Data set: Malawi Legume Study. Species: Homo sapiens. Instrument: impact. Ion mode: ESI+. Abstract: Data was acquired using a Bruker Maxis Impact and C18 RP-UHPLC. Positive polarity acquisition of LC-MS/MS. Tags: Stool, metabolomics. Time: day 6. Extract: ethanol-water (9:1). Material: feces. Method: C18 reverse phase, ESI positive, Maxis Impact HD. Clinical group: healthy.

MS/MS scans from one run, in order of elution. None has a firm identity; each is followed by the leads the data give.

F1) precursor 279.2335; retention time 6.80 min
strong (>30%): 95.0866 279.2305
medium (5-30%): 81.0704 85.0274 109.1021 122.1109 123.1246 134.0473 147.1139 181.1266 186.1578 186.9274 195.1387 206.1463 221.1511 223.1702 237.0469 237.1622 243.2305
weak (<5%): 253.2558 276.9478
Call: Composition C18H31O2+; not identified further. A better scan would help confirm this.

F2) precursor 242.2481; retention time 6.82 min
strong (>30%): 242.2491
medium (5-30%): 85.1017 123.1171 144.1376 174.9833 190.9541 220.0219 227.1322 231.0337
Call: Tentative composition C15H32NO+.

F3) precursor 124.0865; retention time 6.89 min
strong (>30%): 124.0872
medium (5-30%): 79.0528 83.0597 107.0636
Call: Composition C6H10N3+; not identified further. A better scan would help confirm this.
Assigned peaks: 83.0597: C4H7N2+; 124.0872: precursor

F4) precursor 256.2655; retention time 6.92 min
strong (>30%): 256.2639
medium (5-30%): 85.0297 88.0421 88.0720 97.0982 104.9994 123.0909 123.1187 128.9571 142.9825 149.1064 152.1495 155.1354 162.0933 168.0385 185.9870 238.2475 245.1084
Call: Tentative composition C16H34NO+. A better scan would help confirm this.

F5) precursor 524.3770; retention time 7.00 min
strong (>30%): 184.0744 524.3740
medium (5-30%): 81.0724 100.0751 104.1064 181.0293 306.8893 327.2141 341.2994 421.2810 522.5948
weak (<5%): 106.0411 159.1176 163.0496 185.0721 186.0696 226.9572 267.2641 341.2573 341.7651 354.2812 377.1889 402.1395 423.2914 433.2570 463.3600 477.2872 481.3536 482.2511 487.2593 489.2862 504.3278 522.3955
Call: Small ions: 159.1176 C12H15+, 104.1064 C5H14NO+. No confident formula. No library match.

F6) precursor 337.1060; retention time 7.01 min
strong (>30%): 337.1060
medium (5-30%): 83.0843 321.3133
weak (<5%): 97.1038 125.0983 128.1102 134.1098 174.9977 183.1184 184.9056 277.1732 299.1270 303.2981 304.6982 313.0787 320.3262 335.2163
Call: Tentative composition C18H18NaO5+. A better scan would help confirm this.

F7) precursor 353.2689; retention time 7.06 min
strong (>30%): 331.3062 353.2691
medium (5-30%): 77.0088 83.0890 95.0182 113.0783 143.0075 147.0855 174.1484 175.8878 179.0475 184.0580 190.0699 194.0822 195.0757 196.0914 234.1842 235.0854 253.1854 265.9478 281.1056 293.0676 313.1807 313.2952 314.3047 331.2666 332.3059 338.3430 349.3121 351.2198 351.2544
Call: Tentative composition C21H37O4+. A better scan would help confirm this.

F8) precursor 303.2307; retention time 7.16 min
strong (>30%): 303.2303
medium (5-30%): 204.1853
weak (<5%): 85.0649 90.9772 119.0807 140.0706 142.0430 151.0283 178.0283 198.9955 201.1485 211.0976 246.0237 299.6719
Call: Tentative composition C20H31O2+. A better scan would help confirm this.

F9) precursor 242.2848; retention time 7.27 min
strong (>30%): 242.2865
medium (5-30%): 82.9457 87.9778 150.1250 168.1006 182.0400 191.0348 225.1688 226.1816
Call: Tentative composition C16H36N+.

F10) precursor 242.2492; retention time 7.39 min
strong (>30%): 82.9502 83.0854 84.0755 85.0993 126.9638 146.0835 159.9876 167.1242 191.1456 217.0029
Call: Tentative composition C15H32NO+. A better scan would help confirm this.

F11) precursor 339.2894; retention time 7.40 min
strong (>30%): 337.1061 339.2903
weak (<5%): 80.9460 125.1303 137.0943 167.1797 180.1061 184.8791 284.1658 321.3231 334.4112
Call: Tentative composition C21H39O3+. A better scan would help confirm this. Much of the strong signal is not assigned to this ion.

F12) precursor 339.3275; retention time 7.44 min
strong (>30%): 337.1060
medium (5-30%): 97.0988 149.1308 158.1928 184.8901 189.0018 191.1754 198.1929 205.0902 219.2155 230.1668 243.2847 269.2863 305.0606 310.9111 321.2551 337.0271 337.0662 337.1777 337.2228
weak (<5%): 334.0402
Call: Composition C22H43O2+; not identified further. A better scan would help confirm this. Much of the strong signal is not assigned to this ion.

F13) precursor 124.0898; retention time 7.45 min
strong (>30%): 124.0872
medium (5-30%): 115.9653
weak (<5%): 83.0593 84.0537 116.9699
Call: Tentative composition C6H10N3+.

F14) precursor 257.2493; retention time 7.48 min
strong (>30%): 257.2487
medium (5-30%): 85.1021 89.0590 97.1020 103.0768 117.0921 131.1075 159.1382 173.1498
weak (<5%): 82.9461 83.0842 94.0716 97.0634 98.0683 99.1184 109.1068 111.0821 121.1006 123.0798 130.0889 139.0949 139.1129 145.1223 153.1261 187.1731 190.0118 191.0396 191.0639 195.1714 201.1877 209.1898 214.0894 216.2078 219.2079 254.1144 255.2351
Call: Tentative composition C16H33O2+.
Structure candidates for C16H32O2 [M+H]+, most likely first: Methyl pentadecanoate, CCCCCCCCCCCCCCC(=O)OC 0.11; Ethyl myristate, CCCCCCCCCCCCCC(=O)OCC 0.04; other 0.85
Assigned peaks: 85.1021: C6H13+; 97.1020: C7H13+; 103.0768: C5H11O2+; 117.0921: C6H13O2+; 121.1006: C9H13+; 131.1075: C7H15O2+; 139.1129: C9H15O+; 145.1223: C8H17O2+; 159.1382: C9H19O2+; 209.1898: C14H25O+; 257.2487: precursor

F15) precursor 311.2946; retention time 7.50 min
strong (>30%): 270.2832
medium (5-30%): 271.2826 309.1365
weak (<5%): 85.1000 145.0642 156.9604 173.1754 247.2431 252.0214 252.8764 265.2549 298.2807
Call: Composition C20H39O2+; not identified further. A better scan would help confirm this. Much of the strong signal is not assigned to this ion.
